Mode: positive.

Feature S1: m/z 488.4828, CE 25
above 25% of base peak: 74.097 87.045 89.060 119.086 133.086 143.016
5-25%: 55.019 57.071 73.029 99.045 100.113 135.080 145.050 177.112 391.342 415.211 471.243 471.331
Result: Fragments with one fitting formula: 100.113 C6H14N+, 99.045 C5H7O2+, 89.060 C4H9O2+, 87.045 C4H7O2+, 74.097 C4H12N+, 73.029 C3H5O2+. Often a marker: 89.060 (polyethylene glycol unit); isomers are possible.

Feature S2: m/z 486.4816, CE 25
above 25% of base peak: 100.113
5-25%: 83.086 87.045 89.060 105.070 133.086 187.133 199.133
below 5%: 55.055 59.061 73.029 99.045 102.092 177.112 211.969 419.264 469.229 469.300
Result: Fragments with one fitting formula: 105.070 C8H9+, 100.113 C6H14N+, 89.060 C4H9O2+, 87.045 C4H7O2+, 83.086 C6H11+.

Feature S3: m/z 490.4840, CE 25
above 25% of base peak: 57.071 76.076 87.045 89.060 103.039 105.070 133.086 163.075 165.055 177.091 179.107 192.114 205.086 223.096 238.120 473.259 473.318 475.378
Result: Fragments with one fitting formula: 105.070 C8H9+, 103.039 C4H7O3+, 89.060 C4H9O2+, 87.045 C4H7O2+, 76.076 C3H10NO+, 57.071 C4H9+. Often a marker: 89.060 (polyethylene glycol unit); isomers are possible.

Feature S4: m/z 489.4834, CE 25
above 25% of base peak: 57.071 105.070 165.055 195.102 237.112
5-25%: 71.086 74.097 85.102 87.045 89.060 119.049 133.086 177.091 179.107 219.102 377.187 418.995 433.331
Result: Fragments with one fitting formula: 105.070 C8H9+, 89.060 C4H9O2+, 87.045 C4H7O2+, 85.102 C6H13+, 74.097 C4H12N+, 71.086 C5H11+. Often a marker: 89.060 (polyethylene glycol unit); isomers are possible.

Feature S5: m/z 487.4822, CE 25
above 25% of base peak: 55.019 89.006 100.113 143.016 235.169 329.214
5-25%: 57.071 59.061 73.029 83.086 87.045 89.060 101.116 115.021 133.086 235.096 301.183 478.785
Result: Fragments with one fitting formula: 100.113 C6H14N+, 89.060 C4H9O2+, 87.045 C4H7O2+, 83.086 C6H11+, 73.029 C3H5O2+, 59.061 C2H7N2+. Often a marker: 89.060 (polyethylene glycol unit); isomers are possible.

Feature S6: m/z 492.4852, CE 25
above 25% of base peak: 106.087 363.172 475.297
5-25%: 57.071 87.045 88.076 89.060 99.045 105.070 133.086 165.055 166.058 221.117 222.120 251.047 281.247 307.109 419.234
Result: Fragments with one fitting formula: 106.087 C4H12NO2+, 105.070 C8H9+, 99.045 C5H7O2+, 89.060 C4H9O2+, 88.076 C4H10NO+, 87.045 C4H7O2+. Often a marker: 89.060 (polyethylene glycol unit); isomers are possible.

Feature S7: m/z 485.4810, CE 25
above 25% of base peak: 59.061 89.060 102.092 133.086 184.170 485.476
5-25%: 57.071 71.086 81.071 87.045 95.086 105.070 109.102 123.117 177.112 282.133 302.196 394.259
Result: Fragments with one fitting formula: 109.102 C8H13+, 105.070 C8H9+, 102.092 C5H12NO+, 95.086 C7H11+, 89.060 C4H9O2+, 87.045 C4H7O2+, 81.071 C6H9+, 71.086 C5H11+, 59.061 C2H7N2+. Often a marker: 89.060 (polyethylene glycol unit); isomers are possible.

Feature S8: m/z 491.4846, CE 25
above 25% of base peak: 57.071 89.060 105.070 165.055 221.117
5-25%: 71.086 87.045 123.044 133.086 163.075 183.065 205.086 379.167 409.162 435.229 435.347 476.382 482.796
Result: Fragments with one fitting formula: 105.070 C8H9+, 89.060 C4H9O2+, 87.045 C4H7O2+, 71.086 C5H11+. Often a marker: 89.060 (polyethylene glycol unit); isomers are possible.

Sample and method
Sample origin: Mus musculus
Instrument: Thermo Q Exactive Plus Orbitrap
Study design: Mice were orally gavaged weekly for 12 weeks with 50 nm nanoplastic or 500 nm microplastic polystyrene particles, or PBS as control. Liver lipidomics was used to assess changes in hepatic lipid metabolism after particle ingestion.
Material: liver
Dose: 100 mg/kg body weight weekly
Treatment: 500 nm polystyrene microplastic
Time: 12 weeks
This injection: condition: 500 nm
Dataset: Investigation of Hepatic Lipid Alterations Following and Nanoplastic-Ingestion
